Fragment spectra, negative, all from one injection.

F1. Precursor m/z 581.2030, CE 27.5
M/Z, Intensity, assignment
61.9883, 40.3, 
119.0503, 89.9, C8H7O-
145.0295, 53.1, C9H5O2-
150.0322, 73.3, C8H6O3-•
163.0401, 100.0, C9H7O3-
165.0557, 55.0, C9H9O3-
195.0663, 30.8, C10H11O4-
381.0979, 39.3, C21H17O7-
399.1079, 48.4, C21H19O8-
581.2007, 53.8, C31H33O11- precursor
Best ion formula, uncertain: C31H33O11-. (p = 0.83).

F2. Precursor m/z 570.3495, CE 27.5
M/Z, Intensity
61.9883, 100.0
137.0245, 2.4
Formula candidates: C26H52NO12- 0.90. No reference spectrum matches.

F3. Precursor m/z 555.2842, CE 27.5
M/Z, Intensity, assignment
71.0138, 7.0, C3H3O2-
78.9859, 5.6, CH3O2S-
79.9574, 10.3, 
80.9651, 66.4, HO3S-
94.9808, 14.2, CH3O3S-
148.9914, 5.3, C4H5O4S-
152.9864, 5.5, C3H5O5S-
164.9862, 9.9, C4H5O5S-
225.0073, 12.3, C6H9O7S-
555.2837, 100.0, C25H47O11S- precursor
Tentatively the lipid SQMG 16:0 (C25H48O11S, [M-H]-). (p = 0.62).

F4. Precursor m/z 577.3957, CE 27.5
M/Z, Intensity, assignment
59.0138, 100.0, C2H3O2-
91.0400, 50.5, C3H7O3-
207.1026, 16.2, C12H15O3-
225.1132, 33.4, C12H17O4-
295.2285, 25.9, C18H31O3-
307.3004, 51.8, C21H39O-
351.2892, 23.5, 
369.3016, 33.8, C22H41O4-
425.3274, 35.9, C25H45O5-
443.3383, 48.3, C25H47O6-
Best ion formula, uncertain: C30H57O10-. (p = 0.66).

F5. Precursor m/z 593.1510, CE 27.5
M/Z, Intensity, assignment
125.0242, 3.1, 
151.0033, 2.1, 
227.0349, 39.4, C13H7O4-
227.0575, 2.0, 
255.0298, 72.8, 
256.0358, 6.6, 
283.0231, 2.2, 
284.0325, 100.0, C15H8O6-•
285.0393, 20.2, 
593.1500, 82.0, C27H29O15- precursor
[M-H]- of C27H30O15; a weak lead is kaempferol-3-O-rutinoside, CC1OC(OCC2OC(Oc3c(-c4ccc(O)cc4)oc4cc(O)cc(O)c4c3=O)C(O)C(O)C2O)C(O)C(O)C1O or something close to it. Likely class: Flavonoids. (p = 0.65).
Chance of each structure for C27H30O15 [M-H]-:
kaempferol-3-O-rutinoside, CC1OC(OCC2OC(Oc3c(-c4ccc(O)cc4)oc4cc(O)cc(O)c4c3=O)C(O)C(O)C2O)C(O)C(O)C1O, p=0.65
Kaempferol-3-O-glucoside-3''-rhamnoside, CC1OC(OC2C(O)C(CO)OC(Oc3c(-c4ccc(O)cc4)oc4cc(O)cc(O)c4c3=O)C2O)C(O)C(O)C1O, p=0.03
Kaempferol-7-O-neohesperidoside, CC1OC(OC2C(Oc3c(-c4ccc(O)cc4)oc4cc(O)cc(O)c4c3=O)OC(CO)C(O)C2O)C(O)C(O)C1O, p=0.03
not listed, p=0.29

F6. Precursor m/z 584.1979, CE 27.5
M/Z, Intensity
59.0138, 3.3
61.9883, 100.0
Formula candidates: C26H34NO14- 0.82; C19H39NO17P- 0.08. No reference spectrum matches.

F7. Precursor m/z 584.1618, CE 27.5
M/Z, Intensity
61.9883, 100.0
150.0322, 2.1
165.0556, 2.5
Formula candidates: C25H30NO15- 0.88. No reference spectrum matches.

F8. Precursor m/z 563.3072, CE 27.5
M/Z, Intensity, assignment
59.0138, 45.9, C2H3O2-
71.0138, 35.3, C3H3O2-
73.0294, 14.5, C3H5O2-
83.0138, 12.8, C4H3O2-
85.0295, 23.0, C4H5O2-
101.0244, 38.1, C4H5O3-
113.0244, 14.1, C5H5O3-
161.0455, 11.9, C6H9O5-
357.2282, 47.1, C19H33O6-
503.2862, 100.0, C25H43O10- (loss of C2H4O2)
Ion C27H47O12-, likely [M+CH3COO]- of C25H44O10; structure open. (p = 0.85).
Chance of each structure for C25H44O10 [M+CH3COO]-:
CC1=C(CCC(C)OC2OC(COC3OC(C)C(O)C(O)C3O)C(O)C(O)C2O)C(C)(C)CCC1 (in silico), p=0.15
not listed, p=0.85

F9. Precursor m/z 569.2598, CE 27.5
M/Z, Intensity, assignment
61.9883, 38.0, 
108.0217, 47.5, C6H4O2-•
109.0295, 28.1, C6H5O2-
123.0087, 5.7, 
125.0243, 7.0, C6H5O3-
152.0115, 44.2, C7H4O4-•
153.0194, 14.2, C7H5O4-
169.0143, 6.8, C7H5O5-
271.1914, 7.2, C15H27O4-
569.2599, 100.0, C28H41O12- precursor
Best ion formula, uncertain: C28H41O12-. (p = 0.57).

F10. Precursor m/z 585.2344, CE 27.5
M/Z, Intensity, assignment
122.0375, 13.5, C7H6O2-•
149.0244, 17.8, C8H5O3-
150.0322, 96.5, C8H6O3-•
165.0556, 100.0, C9H9O3-
180.0430, 7.2, 
195.0662, 70.5, C10H11O4-
341.1032, 5.9, C19H17O6-
344.1260, 6.1, 
359.1498, 18.6, C20H23O6-
371.1497, 14.7, C21H23O6-
[M-H]- of C31H38O11; a weak lead is COc1cc(C(O)C(CO)Oc2c(OC)cc(C3Oc4c(OC)cc(CCCO)cc4C3CO)cc2OC)ccc1O or something close to it. (p = 0.51).
Chance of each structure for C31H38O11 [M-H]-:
COc1cc(C(O)C(CO)Oc2c(OC)cc(C3Oc4c(OC)cc(CCCO)cc4C3CO)cc2OC)ccc1O, p=0.28
not listed, p=0.72

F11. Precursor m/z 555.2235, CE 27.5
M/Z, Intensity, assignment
121.0294, 10.6, C7H5O2-
122.0374, 10.5, C7H6O2-•
149.0244, 64.3, C8H5O3-
150.0323, 69.9, C8H6O3-•
164.0478, 13.3, C9H8O3-•
165.0557, 69.2, C9H9O3-
195.0661, 37.9, C10H11O4-
329.1393, 13.1, C19H21O5-
477.1914, 20.0, C28H29O7- (loss of C2H6O3)
507.2020, 100.0, C29H31O8- (loss of CH4O2)
[M-H]- of C30H36O10; a weak lead is COc1cc(C(O)C(CO)Oc2ccc(C3Oc4c(OC)cc(CCCO)cc4C3CO)cc2OC)ccc1O or something close to it. (p = 0.52).
Chance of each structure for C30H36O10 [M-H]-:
COc1cc(C(O)C(CO)Oc2ccc(C3Oc4c(OC)cc(CCCO)cc4C3CO)cc2OC)ccc1O, p=0.33
COc1cc(CC2COC(c3ccc(OC(CO)C(O)c4ccc(O)c(OC)c4)c(OC)c3)C2CO)ccc1O, p=0.09
COc1cc(C(O)C(CO)Oc2ccc(C3c4cc(O)c(OC)cc4CC(CO)C3CO)cc2OC)ccc1O, p=0.04
not listed, p=0.54

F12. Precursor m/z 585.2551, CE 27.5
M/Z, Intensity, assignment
61.9883, 29.8, 
121.0295, 27.8, C7H5O2-
125.0244, 13.8, C6H5O3-
137.0243, 10.5, C7H5O3-
153.0556, 16.3, C8H9O3-
169.0140, 10.3, C7H5O5-
197.0454, 48.3, C9H9O5-
239.0559, 30.2, C11H11O6-
439.0884, 13.0, 
585.2543, 100.0, C28H41O13- precursor
Best ion formula, uncertain: C28H41O13-. (p = 0.57).

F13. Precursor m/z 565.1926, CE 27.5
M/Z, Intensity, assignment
59.0138, 2.3, 
61.9883, 2.5, 
91.0189, 10.8, 
99.0088, 2.1, 
108.0217, 3.6, 
123.0452, 34.6, C7H7O2-
152.0116, 3.9, 
153.0558, 7.8, C8H9O3-
167.0349, 100.0, C8H7O4-
168.0385, 3.3, 
Ion C27H33O13-, likely [M-H]- of C27H34O13; structure open. (p = 0.89).

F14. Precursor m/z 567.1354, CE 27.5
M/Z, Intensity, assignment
93.0346, 17.8, C6H5O-
108.0217, 53.4, C6H4O2-•
109.0297, 12.3, C6H5O2-
137.0244, 27.8, C7H5O3-
152.0115, 100.0, C7H4O4-•
153.0190, 4.6, C7H5O4-
163.0403, 4.1, C9H7O3-
429.1036, 18.9, C18H21O12-
447.1143, 17.4, C18H23O13-
567.1351, 81.3, C25H27O15- precursor
[M-H]- of C25H28O15; a weak lead is O=C(OCC1(O)COC(OC2C(Oc3ccc(O)c(C(=O)O)c3)OC(CO)C(O)C2O)C1O)c1ccc(O)cc1 or something close to it. (p = 0.53).
Chance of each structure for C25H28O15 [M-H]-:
O=C(OCC1(O)COC(OC2C(Oc3ccc(O)c(C(=O)O)c3)OC(CO)C(O)C2O)C1O)c1ccc(O)cc1, p=0.53
not listed, p=0.47

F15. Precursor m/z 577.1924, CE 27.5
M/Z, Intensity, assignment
61.9883, 100.0, 
125.0245, 66.1, C6H5O3-
135.0452, 45.3, C8H7O2-
151.0036, 41.3, 
151.0401, 43.2, C8H7O3-
247.0611, 99.5, C13H11O5-
381.0978, 97.0, C21H17O7-
399.1084, 36.2, C21H19O8-
413.1235, 45.4, C22H21O8-
577.1921, 51.3, C28H33O13- precursor
Best ion formula, uncertain: C28H33O13-. (p = 0.64).

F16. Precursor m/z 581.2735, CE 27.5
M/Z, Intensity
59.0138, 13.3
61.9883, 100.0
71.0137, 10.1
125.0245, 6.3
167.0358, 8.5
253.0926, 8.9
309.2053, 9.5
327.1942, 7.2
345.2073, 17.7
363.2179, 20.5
Low-mass fragments fit 125.0245 C6H5O3-, 71.0137 C3H3O2-, 59.0138 C2H3O2-. Formula: undetermined. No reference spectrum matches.

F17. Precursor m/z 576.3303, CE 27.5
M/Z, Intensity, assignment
59.0138, 27.0, C2H3O2-
78.9591, 31.5, O3P-
152.9960, 4.4, C3H6O5P-
168.0430, 2.9, 
224.0692, 9.7, C7H15NO5P-
242.0800, 3.2, 
277.2171, 100.0, C18H29O2-
278.2202, 7.5, 
502.2938, 70.0, C25H45NO7P- (loss of C3H6O2)
503.2949, 6.0, 
Ion C28H51NO9P-, likely [M+CH3COO]- of C26H48NO7P; structure open. Likely class: Glycerophospholipids. (p = 0.85).

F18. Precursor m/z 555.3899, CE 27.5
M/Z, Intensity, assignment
99.0088, 17.0, C4H3O3-
125.0974, 10.4, C8H13O-
181.1235, 15.6, C11H17O2-
199.1340, 33.6, C11H19O3-
207.1025, 22.4, C12H15O3-
225.1131, 62.5, C12H17O4-
243.1236, 13.8, C12H19O5-
255.2329, 81.1, C16H31O2-
317.1602, 16.5, C15H25O7-
555.3900, 100.0, C31H55O8- precursor
Best ion formula, uncertain: C31H55O8-.

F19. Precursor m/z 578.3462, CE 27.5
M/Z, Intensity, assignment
59.0138, 15.3, C2H3O2-
78.9591, 6.5, O3P-
80.9651, 3.6, 
242.0793, 2.7, 
279.2328, 100.0, C18H31O2-
280.2364, 7.3, 
504.3096, 26.6, C25H47NO7P- (loss of C3H6O2)
505.3132, 2.5, 
Tentatively the lipid LPC 18:2 (C26H50NO7P, [M+CH3COO]-). (p = 0.50).

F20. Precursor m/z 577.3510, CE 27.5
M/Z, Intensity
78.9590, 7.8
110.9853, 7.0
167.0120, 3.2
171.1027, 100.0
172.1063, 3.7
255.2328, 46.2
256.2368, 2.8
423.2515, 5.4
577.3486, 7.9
Formula candidates: C29H54O9P- 0.87. Top candidate: [M-H]- of C29H55O9P. Under C29H54O9P-: peaks explained: 423.2515 C20H40O7P-, 255.2328 C16H31O2-, 171.1027 C9H15O3-, 110.9853 CH4O4P-, 78.9590 O3P-. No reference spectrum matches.

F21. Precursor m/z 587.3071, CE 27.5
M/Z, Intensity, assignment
61.9883, 7.9, 
97.0659, 11.8, C6H9O-
111.0816, 43.9, C7H11O-
125.0972, 84.0, C8H13O-
173.0817, 33.6, C8H13O4-
187.0975, 69.3, C9H15O4-
261.1340, 10.4, C12H21O6-
417.2135, 18.9, C20H33O9-
431.2295, 10.4, C21H35O9-
587.3073, 100.0, C29H47O12- precursor
Best ion formula, uncertain: C29H47O12-.

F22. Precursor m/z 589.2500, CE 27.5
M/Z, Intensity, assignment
59.0138, 5.6, C2H3O2-
61.9883, 8.2, 
71.0138, 6.9, C3H3O2-
123.0089, 20.4, 
125.0245, 17.3, C6H5O3-
139.0037, 9.5, 
151.0037, 14.1, 
169.0143, 16.9, C7H5O5-
289.0718, 9.2, C15H13O6-
589.2498, 100.0, C27H41O14- precursor
Best ion formula, uncertain: C27H41O14-. (p = 0.84).

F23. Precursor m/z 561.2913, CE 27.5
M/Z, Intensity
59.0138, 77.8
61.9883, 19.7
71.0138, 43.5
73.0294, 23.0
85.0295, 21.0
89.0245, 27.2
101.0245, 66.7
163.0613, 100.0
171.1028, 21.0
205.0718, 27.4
Formula candidates: C27H45O12- 0.88. Under C27H45O12-: fragment formulas: 205.0718 C8H13O6-, 171.1028 C9H15O3-, 163.0613 C6H11O5-, 101.0245 C4H5O3-, 89.0245 C3H5O3-, 85.0295 C4H5O2-, 73.0294 C3H5O2-, 71.0138 C3H3O2-, 59.0138 C2H3O2-. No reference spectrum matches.

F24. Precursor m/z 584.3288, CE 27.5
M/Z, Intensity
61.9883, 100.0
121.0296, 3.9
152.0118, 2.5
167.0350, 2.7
Formula candidates: C26H50NO13- 0.86. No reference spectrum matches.

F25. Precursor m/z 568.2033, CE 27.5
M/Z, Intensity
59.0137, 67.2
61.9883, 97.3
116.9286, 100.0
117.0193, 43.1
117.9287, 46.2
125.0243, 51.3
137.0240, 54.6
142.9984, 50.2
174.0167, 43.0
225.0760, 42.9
Low-mass fragments fit 142.9984 C5H3O5-, 125.0243 C6H5O3-, 117.0193 C4H5O4-, 59.0137 C2H3O2-. Formula: undetermined. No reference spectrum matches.

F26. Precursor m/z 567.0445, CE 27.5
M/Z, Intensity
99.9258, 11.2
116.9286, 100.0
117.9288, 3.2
Reads as inorganic or metal-containing ion. (p = 0.80).

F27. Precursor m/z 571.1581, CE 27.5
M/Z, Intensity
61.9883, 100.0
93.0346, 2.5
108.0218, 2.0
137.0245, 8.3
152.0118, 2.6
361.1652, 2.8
Formula candidates: C27H27N2O12- 0.18. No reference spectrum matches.

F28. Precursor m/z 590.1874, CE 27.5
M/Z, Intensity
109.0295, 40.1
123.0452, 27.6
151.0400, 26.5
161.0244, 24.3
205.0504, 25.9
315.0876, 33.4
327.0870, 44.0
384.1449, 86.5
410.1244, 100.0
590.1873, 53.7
Precursor loses C6H12O6 to 410.1244. Formula candidates: C28H32NO13- 0.75. Top candidate: [M-H]- of C28H33NO13. Under C28H32NO13-: fragment formulas: 410.1244 C22H20NO7-, 384.1449 C21H22NO6-, 327.0870 C18H15O6-, 315.0876 C17H15O6-, 205.0504 C11H9O4-, 161.0244 C9H5O3-, 151.0400 C8H7O3-, 123.0452 C7H7O2-, 109.0295 C6H5O2-. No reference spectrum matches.

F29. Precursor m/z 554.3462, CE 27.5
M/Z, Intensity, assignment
59.0138, 18.0, C2H3O2-
78.9590, 17.5, O3P-
152.9959, 2.8, 
168.0430, 2.6, 
224.0693, 7.4, C7H15NO5P-
255.2329, 100.0, C16H31O2-
256.2365, 6.1, 
480.3094, 54.8, C23H47NO7P- (loss of C3H6O2)
481.3118, 4.6, 
Likely the lipid LPC 16:0 (C24H50NO7P, [M+CH3COO]-). (p = 0.76).

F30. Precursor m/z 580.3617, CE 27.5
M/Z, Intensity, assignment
59.0138, 13.8, C2H3O2-
78.9591, 5.5, O3P-
281.2484, 100.0, C18H33O2-
282.2519, 5.9, 
506.3248, 29.9, C25H49NO7P- (loss of C3H6O2)
507.3275, 2.9, 
Tentatively the lipid LPC 18:1 (C26H52NO7P, [M+CH3COO]-). (p = 0.58).

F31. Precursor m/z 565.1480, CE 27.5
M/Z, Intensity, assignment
123.0454, 16.0, C7H7O2-
150.0322, 24.6, C8H6O3-•
151.0402, 32.5, C8H7O3-
205.0867, 21.8, C12H13O3-
231.0661, 53.1, C13H11O4-
232.0733, 18.5, 
259.0607, 13.1, C14H11O5-
365.1025, 100.0, 
383.1133, 92.1, 
529.1710, 48.0, C27H29O11- (loss of HCl)
Best ion formula, uncertain: C27H30ClO11-. (p = 0.59).

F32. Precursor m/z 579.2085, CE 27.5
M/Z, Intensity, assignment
61.9883, 80.5, 
109.0295, 21.7, C6H5O2-
150.0323, 24.9, C8H6O3-•
151.0401, 50.1, C8H7O3-
177.0193, 100.0, C9H5O4-
249.0769, 33.6, C13H13O5-
311.0558, 46.6, C17H11O6-
365.1030, 23.6, 
475.1245, 30.9, C23H23O11-
547.1816, 32.4, C27H31O12- (loss of CH4O)
Best ion formula, uncertain: C28H35O13-. (p = 0.85).

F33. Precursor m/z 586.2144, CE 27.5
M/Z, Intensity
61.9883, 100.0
Best ion formula, uncertain: C26H36NO14-. (p = 0.69).

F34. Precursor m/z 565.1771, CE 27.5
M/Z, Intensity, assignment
87.0451, 51.0, C4H7O2-
113.0243, 4.5, C5H5O3-
131.0349, 100.0, C5H7O4-
Best ion formula, uncertain: C23H33O16-. (p = 0.80).

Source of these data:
Source given for the study: Saraca dives
MS platform: Q Exactive
Data set: Reference metabolome of Saraca dives, several tissues, redundant spectra removed
